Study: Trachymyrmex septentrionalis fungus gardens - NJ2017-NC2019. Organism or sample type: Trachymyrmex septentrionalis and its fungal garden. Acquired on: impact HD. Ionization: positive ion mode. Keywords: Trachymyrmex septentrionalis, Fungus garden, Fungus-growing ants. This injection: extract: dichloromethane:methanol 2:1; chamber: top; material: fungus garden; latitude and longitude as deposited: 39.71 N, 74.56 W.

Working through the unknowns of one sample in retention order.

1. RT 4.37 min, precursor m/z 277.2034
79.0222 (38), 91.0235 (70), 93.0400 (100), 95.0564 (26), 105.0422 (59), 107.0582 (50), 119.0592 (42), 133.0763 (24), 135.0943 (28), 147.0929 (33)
Low-mass fragments fit 133.0763 C8H9N2+.

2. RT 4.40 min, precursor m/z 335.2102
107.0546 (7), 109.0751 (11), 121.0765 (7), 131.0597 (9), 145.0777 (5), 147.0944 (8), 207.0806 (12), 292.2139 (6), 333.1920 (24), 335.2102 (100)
Low-mass fragments fit 121.0765 C7H9N2+.

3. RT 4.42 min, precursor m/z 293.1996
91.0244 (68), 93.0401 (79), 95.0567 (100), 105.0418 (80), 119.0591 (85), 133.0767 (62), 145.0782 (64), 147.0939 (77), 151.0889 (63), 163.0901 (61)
Not annotated.

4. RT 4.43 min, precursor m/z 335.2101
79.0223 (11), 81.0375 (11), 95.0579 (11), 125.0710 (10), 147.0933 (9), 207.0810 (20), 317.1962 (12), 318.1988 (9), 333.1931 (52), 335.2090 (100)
Low-mass fragments fit 125.0710 C6H9N2O+. Formula candidates: C16H32ClN2O3+ (37% of fragment height).

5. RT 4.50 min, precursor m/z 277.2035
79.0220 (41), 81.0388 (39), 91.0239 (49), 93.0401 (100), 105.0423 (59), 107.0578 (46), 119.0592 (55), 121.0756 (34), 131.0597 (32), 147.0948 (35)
Low-mass fragments fit 121.0756 C7H9N2+.

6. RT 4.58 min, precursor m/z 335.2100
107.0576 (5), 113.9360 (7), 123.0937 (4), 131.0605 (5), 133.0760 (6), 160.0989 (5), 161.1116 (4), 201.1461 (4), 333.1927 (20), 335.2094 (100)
Low-mass fragments fit 133.0760 C8H9N2+, 131.0605 C8H7N2+.

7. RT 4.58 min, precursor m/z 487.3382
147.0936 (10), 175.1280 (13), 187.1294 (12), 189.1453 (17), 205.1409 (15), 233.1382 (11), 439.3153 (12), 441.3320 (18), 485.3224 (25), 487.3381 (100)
Precursor loses CH2O2 to 441.3320.

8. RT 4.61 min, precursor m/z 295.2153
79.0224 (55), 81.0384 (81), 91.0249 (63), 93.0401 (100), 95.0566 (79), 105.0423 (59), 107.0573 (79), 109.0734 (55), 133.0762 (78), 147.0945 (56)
Low-mass fragments fit 133.0762 C8H9N2+.

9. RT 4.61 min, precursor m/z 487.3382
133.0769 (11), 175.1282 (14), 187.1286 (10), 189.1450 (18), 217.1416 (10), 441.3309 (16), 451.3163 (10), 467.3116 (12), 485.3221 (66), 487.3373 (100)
Precursor loses 2 H2O to 451.3163, CH2O2 to 441.3309. Formula candidates: C25H47N2O7+ (53% of fragment height). If right, neutral C25H46N2O7, [M+H]+. Under C25H47N2O7+: fragment formulas: 451.3163 C25H43N2O5+, 441.3309 C24H45N2O5+, 133.0769 C8H9N2+.

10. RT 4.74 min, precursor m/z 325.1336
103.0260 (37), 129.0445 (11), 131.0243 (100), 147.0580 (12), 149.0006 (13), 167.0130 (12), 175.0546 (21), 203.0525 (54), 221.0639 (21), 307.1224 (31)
Precursor loses H2O to 307.1224. Formula candidates: C14H21N4O3S+ (65% of fragment height). If right, neutral C14H20N4O3S, [M+H]+. Under C14H21N4O3S+: fragments: 307.1224 C14H19N4O2S+, 221.0639 C12H13O2S+, 203.0525 C12H11OS+, 149.0006 C3H5N2O3S+, 147.0580 C5H11N2OS+, 129.0445 C8H5N2+.

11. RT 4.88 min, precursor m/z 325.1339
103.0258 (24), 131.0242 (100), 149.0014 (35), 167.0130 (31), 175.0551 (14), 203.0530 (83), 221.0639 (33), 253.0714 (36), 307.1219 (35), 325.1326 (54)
Precursor loses H2O to 307.1219.

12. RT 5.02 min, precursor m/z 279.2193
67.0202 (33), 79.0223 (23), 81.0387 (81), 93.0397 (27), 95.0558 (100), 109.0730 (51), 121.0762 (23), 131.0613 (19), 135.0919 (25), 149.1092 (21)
Low-mass fragments fit 135.0919 C8H11N2+, 121.0762 C7H9N2+.

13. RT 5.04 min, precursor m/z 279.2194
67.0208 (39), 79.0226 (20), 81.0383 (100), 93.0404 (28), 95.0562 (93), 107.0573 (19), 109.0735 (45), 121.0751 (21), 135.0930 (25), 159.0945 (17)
Not annotated.

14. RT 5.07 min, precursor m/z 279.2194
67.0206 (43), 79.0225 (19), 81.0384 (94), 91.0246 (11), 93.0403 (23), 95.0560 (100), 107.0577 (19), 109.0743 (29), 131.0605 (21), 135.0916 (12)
Low-mass fragments fit 135.0916 C8H11N2+.

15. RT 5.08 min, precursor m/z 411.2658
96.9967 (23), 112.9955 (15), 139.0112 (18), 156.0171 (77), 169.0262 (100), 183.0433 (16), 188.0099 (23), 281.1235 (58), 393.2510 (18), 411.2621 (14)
No annotation.

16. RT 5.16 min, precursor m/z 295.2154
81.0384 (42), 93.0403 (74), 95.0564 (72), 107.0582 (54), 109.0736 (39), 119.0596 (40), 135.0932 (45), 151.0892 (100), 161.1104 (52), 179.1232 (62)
Unknown.

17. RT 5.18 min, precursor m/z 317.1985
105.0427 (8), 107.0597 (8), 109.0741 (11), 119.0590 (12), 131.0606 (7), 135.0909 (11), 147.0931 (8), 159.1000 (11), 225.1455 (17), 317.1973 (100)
Possibly a dimer of the ion at 159.1000. Low-mass fragments fit 131.0606 C8H7N2+.

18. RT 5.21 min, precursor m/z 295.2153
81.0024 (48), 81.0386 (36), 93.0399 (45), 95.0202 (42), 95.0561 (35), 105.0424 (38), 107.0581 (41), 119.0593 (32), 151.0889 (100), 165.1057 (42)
No confident match or formula.

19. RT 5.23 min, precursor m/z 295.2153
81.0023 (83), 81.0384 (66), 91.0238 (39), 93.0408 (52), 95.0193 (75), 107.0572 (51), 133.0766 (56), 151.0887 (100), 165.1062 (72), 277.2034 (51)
Precursor loses H2O to 277.2034.

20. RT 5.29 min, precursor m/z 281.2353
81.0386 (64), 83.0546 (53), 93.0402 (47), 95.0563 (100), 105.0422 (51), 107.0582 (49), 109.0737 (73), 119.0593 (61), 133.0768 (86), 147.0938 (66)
No confident match or formula.

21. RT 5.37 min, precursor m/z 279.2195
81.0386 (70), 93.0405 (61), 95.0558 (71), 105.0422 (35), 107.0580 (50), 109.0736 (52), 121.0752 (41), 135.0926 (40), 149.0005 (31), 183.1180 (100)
Unknown.

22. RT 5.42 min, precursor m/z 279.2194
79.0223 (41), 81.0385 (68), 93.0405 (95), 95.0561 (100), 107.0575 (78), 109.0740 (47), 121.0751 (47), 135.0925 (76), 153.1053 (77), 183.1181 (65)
No annotation.

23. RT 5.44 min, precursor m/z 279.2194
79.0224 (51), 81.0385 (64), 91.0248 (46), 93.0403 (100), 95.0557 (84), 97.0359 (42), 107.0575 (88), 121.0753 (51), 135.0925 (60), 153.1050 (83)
No annotation.

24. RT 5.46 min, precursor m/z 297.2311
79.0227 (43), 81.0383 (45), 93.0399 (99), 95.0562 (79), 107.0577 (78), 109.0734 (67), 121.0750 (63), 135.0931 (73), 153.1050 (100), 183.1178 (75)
No confident match or formula.

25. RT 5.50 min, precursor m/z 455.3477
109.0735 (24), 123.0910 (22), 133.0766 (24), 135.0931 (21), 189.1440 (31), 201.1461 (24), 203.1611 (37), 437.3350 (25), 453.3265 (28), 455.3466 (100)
Unassigned.

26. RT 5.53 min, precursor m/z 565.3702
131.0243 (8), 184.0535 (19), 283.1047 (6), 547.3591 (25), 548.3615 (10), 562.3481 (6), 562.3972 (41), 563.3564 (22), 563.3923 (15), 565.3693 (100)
Precursor loses H2O to 547.3591.

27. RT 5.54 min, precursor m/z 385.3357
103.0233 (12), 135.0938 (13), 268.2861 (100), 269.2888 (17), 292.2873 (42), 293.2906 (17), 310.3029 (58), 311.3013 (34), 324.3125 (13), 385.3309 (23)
Precursor loses C2H5NO2 to 310.3029.

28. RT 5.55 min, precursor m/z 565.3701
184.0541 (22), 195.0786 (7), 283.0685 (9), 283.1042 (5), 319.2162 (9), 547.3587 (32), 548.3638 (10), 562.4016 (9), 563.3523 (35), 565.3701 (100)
Precursor loses H2O to 547.3587.

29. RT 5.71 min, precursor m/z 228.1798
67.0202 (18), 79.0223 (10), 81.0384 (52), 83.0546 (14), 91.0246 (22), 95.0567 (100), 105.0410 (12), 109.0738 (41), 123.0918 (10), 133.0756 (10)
Not annotated.

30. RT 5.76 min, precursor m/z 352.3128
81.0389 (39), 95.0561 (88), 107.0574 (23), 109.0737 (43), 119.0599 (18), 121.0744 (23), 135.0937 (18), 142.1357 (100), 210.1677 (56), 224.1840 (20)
Low-mass fragments fit 119.0599 C7H7N2+.

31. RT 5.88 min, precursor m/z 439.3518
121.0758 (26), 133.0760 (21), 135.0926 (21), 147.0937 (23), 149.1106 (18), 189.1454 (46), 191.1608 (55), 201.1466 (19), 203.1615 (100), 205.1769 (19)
Low-mass fragments fit 133.0760 C8H9N2+, 121.0758 C7H9N2+.

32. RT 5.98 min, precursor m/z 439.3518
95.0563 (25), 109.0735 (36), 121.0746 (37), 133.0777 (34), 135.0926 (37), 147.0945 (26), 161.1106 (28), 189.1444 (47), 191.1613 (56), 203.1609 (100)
No confident match or formula.

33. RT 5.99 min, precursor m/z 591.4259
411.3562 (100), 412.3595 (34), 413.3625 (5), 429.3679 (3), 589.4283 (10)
Ion formula probably C35H59O7+. This scan alone may not settle the call. Much of the strong signal is not assigned to this ion.

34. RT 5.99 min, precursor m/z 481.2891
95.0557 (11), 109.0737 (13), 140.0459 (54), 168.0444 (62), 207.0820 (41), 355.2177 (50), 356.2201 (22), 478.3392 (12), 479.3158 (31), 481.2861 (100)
Low-mass fragments fit 140.0459 C5H6N3O2+.
